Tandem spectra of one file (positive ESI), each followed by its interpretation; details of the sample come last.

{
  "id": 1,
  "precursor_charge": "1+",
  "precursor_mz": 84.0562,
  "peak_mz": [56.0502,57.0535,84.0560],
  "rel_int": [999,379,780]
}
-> C3H6N3+; most likely C3H5N3 as [M+H]+. No structure assigned. It comes off at 15.2 min.

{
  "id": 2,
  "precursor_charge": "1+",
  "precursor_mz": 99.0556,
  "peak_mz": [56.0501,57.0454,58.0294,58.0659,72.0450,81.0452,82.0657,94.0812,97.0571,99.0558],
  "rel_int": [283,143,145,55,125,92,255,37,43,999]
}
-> Best ion formula, uncertain: C4H7N2O+. It comes off at 15.2 min.
Fragment ions: m/z 99.0558 precursor; m/z 81.0452 C4H5N2+; m/z 72.0450 C3H6NO+; m/z 58.0294 C2H4NO+; m/z 57.0454 C2H5N2+; m/z 56.0501 C3H6N+

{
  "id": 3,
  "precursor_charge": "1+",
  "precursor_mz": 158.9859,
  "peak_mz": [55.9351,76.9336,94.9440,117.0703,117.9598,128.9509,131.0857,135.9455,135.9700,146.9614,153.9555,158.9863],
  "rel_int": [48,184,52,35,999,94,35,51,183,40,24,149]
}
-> Likely inorganic or metal-containing ion. It comes off at 15.2 min.

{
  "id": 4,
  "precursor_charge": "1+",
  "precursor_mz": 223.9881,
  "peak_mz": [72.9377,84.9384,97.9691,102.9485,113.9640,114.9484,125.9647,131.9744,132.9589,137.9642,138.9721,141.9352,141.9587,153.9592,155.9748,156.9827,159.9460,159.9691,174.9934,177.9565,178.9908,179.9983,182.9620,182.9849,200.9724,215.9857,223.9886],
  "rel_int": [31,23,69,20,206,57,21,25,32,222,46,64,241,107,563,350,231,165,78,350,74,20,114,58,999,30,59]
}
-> Likely inorganic or metal-containing ion. It comes off at 15.1 min.

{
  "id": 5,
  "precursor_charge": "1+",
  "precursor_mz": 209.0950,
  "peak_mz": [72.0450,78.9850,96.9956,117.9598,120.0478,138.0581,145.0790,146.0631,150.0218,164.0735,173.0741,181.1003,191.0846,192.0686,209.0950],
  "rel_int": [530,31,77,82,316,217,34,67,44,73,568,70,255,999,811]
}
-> Best ion formula, uncertain: C7H17N2O3S+. The call may need more than this one scan. It comes off at 15.2 min.
Fragment ions: m/z 209.0950 precursor; m/z 192.0686 C7H14NO3S+; m/z 191.0846 C7H15N2O2S+; m/z 181.1003 C6H17N2O2S+; m/z 173.0741 C7H13N2OS+; m/z 164.0735 C6H14NO2S+; m/z 150.0218 C4H8NO3S+; m/z 146.0631 C6H12NOS+; m/z 138.0581 C4H12NO2S+; m/z 120.0478 C4H10NOS+; m/z 96.9956 CH5O3S+; m/z 72.0450 C3H6NO+

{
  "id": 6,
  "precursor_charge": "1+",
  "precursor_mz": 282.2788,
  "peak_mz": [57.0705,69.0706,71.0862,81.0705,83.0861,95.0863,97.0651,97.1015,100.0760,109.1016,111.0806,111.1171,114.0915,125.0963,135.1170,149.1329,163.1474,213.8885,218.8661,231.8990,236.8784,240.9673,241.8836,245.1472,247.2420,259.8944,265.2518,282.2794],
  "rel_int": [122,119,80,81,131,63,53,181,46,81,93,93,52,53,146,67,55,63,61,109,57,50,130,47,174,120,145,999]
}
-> C18H36NO+; most likely C18H35NO as [M+H]+. No structure assigned. It comes off at 15.1 min.
Fragment ions: m/z 282.2794 precursor; m/z 247.2420 C18H31+; m/z 149.1329 C11H17+; m/z 135.1170 C10H15+; m/z 125.0963 C8H13O+; m/z 114.0915 C6H12NO+; m/z 111.1171 C8H15+; m/z 111.0806 C7H11O+; m/z 109.1016 C8H13+; m/z 100.0760 C5H10NO+; m/z 97.1015 C7H13+; m/z 97.0651 C6H9O+; m/z 95.0863 C7H11+; m/z 83.0861 C6H11+; m/z 81.0705 C6H9+; m/z 71.0862 C5H11+; m/z 69.0706 C5H9+; m/z 57.0705 C4H9+

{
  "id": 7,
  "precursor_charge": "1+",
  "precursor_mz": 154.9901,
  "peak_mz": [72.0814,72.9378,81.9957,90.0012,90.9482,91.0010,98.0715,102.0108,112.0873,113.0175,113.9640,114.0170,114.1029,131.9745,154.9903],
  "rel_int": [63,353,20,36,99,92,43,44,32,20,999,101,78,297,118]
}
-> Likely iron adduct ion: FeC4H7N2O+. It comes off at 15.1 min.

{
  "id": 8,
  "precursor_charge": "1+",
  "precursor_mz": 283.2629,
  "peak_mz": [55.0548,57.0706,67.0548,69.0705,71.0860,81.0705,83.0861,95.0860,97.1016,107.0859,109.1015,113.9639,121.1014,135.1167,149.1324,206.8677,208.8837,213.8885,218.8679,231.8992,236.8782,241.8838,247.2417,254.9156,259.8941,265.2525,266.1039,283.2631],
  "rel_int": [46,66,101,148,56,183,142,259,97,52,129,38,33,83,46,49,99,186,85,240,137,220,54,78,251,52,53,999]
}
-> Best ion formula, uncertain: C18H35O2+. It comes off at 15.1 min.

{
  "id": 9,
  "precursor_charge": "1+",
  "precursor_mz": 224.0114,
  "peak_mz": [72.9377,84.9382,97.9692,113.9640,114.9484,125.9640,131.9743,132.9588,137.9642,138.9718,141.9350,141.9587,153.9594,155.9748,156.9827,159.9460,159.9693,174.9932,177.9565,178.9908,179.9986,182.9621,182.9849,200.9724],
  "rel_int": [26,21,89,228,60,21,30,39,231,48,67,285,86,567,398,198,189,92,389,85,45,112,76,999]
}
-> Likely inorganic or metal-containing ion. It comes off at 15.1 min.

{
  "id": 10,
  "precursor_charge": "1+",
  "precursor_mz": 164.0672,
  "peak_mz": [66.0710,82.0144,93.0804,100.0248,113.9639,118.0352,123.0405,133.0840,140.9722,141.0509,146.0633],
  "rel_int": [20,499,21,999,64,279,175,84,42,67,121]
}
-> Likely magnesium adduct ion: MgC6H10N3O+. It comes off at 15.2 min.

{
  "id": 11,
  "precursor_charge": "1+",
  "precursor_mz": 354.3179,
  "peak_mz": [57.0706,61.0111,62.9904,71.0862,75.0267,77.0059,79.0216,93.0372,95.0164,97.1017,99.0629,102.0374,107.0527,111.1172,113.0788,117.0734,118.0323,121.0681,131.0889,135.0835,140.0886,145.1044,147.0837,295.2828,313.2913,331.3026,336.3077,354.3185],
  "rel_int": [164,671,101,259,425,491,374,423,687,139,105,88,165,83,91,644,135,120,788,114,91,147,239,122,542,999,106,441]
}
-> Mass differences fit H2O to 336.3077. Low-mass fragments fit 111.1172 C8H15+, 97.1017 C7H13+, 71.0862 C5H11+, 57.0706 C4H9+. It comes off at 15.1 min.

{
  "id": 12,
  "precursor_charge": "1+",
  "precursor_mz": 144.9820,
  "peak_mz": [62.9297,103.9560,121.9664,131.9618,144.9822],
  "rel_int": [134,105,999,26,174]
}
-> Likely inorganic or metal-containing ion. It comes off at 15.1 min.

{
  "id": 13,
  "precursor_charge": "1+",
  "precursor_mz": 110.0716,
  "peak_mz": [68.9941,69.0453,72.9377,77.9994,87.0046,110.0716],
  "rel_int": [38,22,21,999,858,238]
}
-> Best ion formula, uncertain: C5H8N3+. This scan alone may not settle the call. Much of the strong signal is not assigned to this ion. It comes off at 15.1 min.

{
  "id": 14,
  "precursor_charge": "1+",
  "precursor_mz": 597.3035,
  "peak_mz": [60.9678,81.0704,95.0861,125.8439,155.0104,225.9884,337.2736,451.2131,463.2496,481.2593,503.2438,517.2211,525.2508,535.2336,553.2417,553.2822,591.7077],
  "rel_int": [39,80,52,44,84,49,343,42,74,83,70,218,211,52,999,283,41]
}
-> Tentative formulas, best first: C32H46NaO9+, score 0.32. Low-mass fragments fit 95.0861 C7H11+, 81.0704 C6H9+. It comes off at 15.1 min.

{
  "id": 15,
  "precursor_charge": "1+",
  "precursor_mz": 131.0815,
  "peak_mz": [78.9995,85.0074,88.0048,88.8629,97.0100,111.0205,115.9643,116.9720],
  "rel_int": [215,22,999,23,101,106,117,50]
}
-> Best ion formula, uncertain: C5H11N2O2+. Another ion of the same compound would help confirm this. Much of the strong signal is not assigned to this ion. It comes off at 15.2 min.

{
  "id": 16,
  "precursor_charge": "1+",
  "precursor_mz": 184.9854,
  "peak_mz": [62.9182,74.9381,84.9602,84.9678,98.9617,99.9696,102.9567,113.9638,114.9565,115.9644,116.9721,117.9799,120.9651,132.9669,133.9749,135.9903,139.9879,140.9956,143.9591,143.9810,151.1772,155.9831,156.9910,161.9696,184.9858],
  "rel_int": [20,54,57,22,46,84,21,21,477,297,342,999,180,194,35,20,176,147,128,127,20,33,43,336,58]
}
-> Likely inorganic or metal-containing ion. It comes off at 15.2 min.

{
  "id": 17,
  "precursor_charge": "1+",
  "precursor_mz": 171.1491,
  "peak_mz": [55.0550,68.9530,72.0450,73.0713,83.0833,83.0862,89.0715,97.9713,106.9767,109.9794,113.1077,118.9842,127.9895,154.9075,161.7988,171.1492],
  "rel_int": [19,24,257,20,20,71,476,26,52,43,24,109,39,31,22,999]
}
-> [M+H]+ of C9H18N2O, probably 3-Cyclohexyl-1,1-dimethylurea, CN(C)C(=O)NC1CCCCC1. It comes off at 15.1 min.
Fragment ions: m/z 171.1492 precursor; m/z 113.1077 C6H13N2+; m/z 89.0715 C3H9N2O+; m/z 83.0862 C6H11+ (piece *C1CCCCC1); m/z 72.0450 C3H6NO+
Ranked candidates for C9H18N2O [M+H]+: 0.70 3-Cyclohexyl-1,1-dimethylurea, CN(C)C(=O)NC1CCCCC1; 0.30 other

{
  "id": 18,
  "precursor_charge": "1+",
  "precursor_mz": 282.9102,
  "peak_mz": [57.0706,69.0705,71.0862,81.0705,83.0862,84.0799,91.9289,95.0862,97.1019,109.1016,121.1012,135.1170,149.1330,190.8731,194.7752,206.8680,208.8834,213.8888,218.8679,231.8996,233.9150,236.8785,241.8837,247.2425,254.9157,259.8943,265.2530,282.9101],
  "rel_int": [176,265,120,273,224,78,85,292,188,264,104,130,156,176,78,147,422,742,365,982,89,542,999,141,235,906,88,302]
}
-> Likely inorganic or metal-containing ion. It comes off at 15.2 min.

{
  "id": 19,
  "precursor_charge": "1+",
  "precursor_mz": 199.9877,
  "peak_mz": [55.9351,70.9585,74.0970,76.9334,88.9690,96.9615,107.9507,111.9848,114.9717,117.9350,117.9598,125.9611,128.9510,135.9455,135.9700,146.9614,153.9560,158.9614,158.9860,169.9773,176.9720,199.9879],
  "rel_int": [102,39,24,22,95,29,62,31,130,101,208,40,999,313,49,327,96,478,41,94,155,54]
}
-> Likely inorganic or metal-containing ion. It comes off at 15.1 min.

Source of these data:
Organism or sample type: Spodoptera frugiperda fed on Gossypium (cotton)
MS platform: Q Exactive
Preparation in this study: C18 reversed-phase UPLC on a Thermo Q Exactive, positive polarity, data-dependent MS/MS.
Material: larval faeces
Method: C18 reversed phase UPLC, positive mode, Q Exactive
Study: Massive Cotton pos gutcontent faeces
